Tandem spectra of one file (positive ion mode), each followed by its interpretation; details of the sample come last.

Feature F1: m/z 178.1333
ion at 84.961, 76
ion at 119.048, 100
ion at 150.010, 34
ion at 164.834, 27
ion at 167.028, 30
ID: Best ion formula, uncertain: C10H16N3+. This scan alone may not settle the call. It comes off at 107 s.

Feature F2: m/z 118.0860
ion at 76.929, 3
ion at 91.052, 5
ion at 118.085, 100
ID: Best ion formula, uncertain: C5H12NO2+. This scan alone may not settle the call. It comes off at 184 s.

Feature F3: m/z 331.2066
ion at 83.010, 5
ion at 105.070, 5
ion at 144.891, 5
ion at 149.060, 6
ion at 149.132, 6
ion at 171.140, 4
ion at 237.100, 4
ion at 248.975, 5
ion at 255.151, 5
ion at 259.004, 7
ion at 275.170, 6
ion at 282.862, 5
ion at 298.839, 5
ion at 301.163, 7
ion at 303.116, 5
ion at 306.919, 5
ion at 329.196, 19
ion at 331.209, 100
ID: Small ions: 149.132 C11H17+, 105.070 C8H9+. No confident formula. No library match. It comes off at 199 s.

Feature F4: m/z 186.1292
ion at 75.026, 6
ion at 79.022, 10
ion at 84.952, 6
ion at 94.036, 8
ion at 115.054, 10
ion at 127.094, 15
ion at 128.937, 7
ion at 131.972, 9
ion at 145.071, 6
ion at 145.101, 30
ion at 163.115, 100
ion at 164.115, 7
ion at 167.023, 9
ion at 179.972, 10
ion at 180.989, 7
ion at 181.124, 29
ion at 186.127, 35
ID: Small ions: 145.101 C11H13+, 115.054 C9H7+. No confident formula. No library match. It comes off at 226 s.

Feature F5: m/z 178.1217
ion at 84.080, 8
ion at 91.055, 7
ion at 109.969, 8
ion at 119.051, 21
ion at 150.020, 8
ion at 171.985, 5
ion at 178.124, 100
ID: The ion is C11H16NO+. This scan alone may not settle the call. It comes off at 237 s.

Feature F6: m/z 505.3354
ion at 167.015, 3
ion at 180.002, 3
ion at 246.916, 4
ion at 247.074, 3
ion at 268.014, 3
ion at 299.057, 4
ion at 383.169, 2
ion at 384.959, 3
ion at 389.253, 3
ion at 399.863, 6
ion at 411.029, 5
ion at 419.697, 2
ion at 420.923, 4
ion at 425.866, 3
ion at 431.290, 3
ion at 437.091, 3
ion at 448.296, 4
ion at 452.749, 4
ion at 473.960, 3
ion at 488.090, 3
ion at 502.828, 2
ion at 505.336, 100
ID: Best ion formula, uncertain: C26H49O9+. This scan alone may not settle the call. It comes off at 262 s.

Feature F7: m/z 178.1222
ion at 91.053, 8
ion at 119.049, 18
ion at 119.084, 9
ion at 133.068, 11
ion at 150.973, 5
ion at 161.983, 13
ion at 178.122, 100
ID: The ion is C11H16NO+. This scan alone may not settle the call. It comes off at 283 s.

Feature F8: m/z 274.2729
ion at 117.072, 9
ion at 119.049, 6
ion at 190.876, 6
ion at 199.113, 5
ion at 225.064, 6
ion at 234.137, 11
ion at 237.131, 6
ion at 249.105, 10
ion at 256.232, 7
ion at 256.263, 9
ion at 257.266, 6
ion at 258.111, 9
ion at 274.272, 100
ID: Best ion formula, uncertain: C16H36NO2+. This scan alone may not settle the call. It comes off at 289 s.

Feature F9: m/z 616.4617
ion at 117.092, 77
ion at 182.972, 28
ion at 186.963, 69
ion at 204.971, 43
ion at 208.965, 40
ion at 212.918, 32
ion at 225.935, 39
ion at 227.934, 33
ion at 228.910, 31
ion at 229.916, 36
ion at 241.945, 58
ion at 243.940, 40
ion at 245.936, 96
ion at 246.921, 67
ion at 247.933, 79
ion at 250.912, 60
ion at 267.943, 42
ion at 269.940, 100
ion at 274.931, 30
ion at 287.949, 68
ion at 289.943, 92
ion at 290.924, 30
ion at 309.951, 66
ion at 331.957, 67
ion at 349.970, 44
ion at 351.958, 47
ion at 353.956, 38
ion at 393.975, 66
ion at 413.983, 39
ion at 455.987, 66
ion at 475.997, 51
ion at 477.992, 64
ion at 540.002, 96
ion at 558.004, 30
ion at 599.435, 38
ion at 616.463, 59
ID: Best ion formula, uncertain: C30H66NO11+. This scan alone may not settle the call. Some main peaks are unassigned, so the spectrum may be mixed. It comes off at 299 s.

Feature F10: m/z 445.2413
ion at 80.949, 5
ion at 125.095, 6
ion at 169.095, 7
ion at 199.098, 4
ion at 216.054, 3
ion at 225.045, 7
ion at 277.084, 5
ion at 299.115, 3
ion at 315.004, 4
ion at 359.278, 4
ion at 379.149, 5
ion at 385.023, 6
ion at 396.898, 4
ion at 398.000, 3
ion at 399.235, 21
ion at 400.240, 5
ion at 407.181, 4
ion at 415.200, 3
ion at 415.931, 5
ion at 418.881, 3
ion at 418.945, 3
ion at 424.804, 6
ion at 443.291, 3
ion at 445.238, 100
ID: Best ion formula, uncertain: C20H38NaO9+. This scan alone may not settle the call. It comes off at 300 s.

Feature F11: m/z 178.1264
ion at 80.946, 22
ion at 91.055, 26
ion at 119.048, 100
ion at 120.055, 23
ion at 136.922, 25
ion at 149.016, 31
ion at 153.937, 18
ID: No confident formula. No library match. It comes off at 304 s.

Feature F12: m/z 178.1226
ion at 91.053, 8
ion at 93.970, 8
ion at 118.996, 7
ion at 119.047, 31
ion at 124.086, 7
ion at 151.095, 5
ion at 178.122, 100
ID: The ion is C11H16NO+. This scan alone may not settle the call. It comes off at 313 s.

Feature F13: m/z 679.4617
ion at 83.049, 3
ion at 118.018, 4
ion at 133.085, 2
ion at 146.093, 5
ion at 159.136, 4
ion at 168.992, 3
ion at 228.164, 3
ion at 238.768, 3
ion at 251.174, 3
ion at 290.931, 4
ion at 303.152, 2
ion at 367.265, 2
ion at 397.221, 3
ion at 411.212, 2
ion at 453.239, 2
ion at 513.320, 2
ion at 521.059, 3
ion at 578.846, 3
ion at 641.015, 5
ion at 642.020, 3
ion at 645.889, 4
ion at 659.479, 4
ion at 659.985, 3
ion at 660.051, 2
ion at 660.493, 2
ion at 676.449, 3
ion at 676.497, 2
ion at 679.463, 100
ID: Best ion formula, uncertain: C33H68NaO12+. Another ion of the same compound would help confirm this. It comes off at 315 s.

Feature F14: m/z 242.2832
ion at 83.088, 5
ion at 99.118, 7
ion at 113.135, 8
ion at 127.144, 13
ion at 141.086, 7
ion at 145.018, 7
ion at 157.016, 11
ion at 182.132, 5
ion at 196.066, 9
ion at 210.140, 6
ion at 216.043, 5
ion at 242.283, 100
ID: Best ion formula, uncertain: C16H36N+. It comes off at 328 s.

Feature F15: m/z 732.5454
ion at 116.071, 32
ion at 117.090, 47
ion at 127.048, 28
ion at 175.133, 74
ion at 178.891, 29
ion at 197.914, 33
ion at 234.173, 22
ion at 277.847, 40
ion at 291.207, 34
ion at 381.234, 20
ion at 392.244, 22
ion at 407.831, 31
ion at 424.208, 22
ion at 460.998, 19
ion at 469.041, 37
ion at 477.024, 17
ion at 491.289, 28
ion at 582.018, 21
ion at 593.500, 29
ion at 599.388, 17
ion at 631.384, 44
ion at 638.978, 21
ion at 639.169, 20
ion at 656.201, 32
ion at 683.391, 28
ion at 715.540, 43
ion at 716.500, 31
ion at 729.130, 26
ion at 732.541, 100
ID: Best ion formula, uncertain: C36H78NO13+. This scan alone may not settle the call. Some main peaks are unassigned, so the spectrum may be mixed. It comes off at 333 s.

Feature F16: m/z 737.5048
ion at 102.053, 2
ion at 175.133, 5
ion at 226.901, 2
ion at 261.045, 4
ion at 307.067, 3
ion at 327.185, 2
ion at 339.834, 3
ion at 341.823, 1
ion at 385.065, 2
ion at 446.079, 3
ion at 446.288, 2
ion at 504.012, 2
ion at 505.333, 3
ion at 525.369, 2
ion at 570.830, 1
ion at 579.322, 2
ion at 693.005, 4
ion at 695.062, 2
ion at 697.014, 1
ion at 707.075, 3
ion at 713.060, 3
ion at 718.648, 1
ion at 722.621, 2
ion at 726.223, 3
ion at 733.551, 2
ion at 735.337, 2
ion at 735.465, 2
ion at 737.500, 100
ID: Best ion formula, uncertain: C36H74NaO13+. Another ion of the same compound would help confirm this. It comes off at 333 s.

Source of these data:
Acquired on: maXis
Study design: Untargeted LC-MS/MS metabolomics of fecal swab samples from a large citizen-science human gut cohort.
Run type: blank
Study: AmericanGut3K dataset
Tags: Fecal
